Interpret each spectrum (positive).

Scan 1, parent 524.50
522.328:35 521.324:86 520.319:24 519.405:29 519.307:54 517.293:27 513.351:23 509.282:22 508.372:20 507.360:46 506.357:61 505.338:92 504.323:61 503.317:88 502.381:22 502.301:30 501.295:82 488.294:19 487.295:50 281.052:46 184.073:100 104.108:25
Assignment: Likely siloxane background ion. A better scan would help confirm this. (p = 0.93). It comes off at 1183 s.

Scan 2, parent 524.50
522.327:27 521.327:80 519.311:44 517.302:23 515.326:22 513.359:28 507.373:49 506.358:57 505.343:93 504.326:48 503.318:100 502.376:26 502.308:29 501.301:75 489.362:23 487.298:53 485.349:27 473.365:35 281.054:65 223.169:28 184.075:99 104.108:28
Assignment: Likely siloxane background ion. A better scan would help confirm this. (p = 0.93). It comes off at 1184 s.

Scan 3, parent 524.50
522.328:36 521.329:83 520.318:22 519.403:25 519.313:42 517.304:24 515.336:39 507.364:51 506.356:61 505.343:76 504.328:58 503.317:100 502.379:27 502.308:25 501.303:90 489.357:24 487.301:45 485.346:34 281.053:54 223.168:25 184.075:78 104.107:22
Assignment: Likely siloxane background ion. A better scan would help confirm this. (p = 0.93). It comes off at 1184 s.

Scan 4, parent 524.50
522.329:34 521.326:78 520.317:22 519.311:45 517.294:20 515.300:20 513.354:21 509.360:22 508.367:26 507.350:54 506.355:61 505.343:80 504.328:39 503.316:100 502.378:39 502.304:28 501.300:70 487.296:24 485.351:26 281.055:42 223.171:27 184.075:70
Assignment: Likely siloxane background ion. A better scan would help confirm this. (p = 0.93). It comes off at 1185 s.

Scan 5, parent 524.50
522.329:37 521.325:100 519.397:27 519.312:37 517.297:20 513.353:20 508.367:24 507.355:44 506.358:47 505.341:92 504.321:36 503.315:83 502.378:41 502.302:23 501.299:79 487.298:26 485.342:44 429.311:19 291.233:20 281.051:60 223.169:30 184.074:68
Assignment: Likely siloxane background ion. A better scan would help confirm this. (p = 0.93). It comes off at 1186 s.

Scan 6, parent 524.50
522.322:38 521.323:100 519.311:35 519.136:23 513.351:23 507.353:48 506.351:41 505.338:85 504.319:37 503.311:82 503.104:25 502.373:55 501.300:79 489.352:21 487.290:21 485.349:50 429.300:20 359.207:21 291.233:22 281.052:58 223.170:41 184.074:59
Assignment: Likely siloxane background ion. A better scan would help confirm this. (p = 0.93). It comes off at 1186 s.

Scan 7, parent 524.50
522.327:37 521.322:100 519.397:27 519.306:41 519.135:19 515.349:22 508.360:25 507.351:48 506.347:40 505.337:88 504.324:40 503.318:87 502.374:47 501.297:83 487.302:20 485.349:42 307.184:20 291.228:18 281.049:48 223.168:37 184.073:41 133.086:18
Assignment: Likely siloxane background ion. A better scan would help confirm this. (p = 0.93). It comes off at 1187 s.

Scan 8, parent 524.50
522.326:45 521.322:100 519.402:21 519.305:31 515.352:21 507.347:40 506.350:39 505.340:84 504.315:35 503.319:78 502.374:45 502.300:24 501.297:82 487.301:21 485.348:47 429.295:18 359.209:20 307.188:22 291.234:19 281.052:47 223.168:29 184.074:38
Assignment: Likely siloxane background ion. A better scan would help confirm this. (p = 0.93). It comes off at 1188 s.

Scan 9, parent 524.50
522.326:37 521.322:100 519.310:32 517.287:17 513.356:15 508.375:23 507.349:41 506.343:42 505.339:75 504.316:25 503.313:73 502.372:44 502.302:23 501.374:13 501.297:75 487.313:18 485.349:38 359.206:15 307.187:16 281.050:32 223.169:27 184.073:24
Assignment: Likely siloxane background ion. A better scan would help confirm this. (p = 0.93). It comes off at 1188 s.

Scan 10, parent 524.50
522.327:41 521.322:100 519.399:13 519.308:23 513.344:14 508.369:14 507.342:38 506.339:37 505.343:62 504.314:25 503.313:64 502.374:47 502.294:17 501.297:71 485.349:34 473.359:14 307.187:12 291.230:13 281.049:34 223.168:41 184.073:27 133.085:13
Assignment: Likely siloxane background ion. A better scan would help confirm this. (p = 0.93). It comes off at 1189 s.

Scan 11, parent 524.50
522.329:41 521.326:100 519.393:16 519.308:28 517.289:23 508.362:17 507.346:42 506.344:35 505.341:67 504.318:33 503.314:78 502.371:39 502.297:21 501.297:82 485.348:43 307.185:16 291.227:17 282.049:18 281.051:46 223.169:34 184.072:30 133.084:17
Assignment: Likely siloxane background ion. A better scan would help confirm this. (p = 0.93). It comes off at 1190 s.

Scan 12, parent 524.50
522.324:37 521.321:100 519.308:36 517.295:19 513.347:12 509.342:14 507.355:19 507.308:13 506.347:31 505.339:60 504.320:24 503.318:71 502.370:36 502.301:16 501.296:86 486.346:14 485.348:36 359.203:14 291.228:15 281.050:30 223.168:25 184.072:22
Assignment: Likely siloxane background ion. A better scan would help confirm this. (p = 0.93). It comes off at 1191 s.

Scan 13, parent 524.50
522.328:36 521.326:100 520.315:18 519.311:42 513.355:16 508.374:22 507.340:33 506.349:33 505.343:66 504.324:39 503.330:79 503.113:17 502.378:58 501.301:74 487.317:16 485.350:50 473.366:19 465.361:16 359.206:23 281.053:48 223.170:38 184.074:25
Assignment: Likely siloxane background ion. A better scan would help confirm this. (p = 0.93). It comes off at 1191 s.

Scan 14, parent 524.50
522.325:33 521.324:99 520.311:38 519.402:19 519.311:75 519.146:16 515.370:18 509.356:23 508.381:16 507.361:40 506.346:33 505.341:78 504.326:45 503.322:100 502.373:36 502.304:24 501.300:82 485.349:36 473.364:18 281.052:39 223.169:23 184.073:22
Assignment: Likely siloxane background ion. A better scan would help confirm this. (p = 0.93). It comes off at 1193 s.

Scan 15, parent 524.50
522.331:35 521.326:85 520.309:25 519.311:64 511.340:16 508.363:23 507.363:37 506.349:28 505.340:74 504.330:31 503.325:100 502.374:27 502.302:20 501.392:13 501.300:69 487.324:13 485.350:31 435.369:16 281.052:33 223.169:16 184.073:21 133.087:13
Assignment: Likely siloxane background ion. A better scan would help confirm this. (p = 0.93). It comes off at 1194 s.

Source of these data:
Source: Homo sapiens
Mass spectrometer: TripleTOF 5600+
Study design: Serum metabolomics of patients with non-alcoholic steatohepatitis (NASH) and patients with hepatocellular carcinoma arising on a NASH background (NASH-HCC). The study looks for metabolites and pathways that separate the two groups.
This injection: method: SWATH positive mode; clinical group: NASH with hepatocellular carcinoma; material: serum
Project: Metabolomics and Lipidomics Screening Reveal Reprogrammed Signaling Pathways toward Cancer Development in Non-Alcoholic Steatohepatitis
